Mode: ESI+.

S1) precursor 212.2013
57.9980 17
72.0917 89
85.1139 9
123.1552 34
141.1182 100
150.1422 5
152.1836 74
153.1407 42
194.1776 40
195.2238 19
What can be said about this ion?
Ion formula probably C13H26NO+. This scan alone may not settle the call. Some main peaks are unassigned, so the spectrum may be mixed. Retention 30.6 min.

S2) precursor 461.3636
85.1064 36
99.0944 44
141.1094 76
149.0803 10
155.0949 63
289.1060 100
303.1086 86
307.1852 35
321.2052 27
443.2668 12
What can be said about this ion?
Ion formula probably C29H49O4+. Another ion of the same compound would help confirm this. Some main peaks are unassigned, so the spectrum may be mixed. Retention 30.6 min.

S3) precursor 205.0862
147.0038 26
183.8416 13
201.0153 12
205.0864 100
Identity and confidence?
Ion formula probably C12H13O3+. Retention 30.7 min.

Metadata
Instrument: LTQ Velos ETD
Sample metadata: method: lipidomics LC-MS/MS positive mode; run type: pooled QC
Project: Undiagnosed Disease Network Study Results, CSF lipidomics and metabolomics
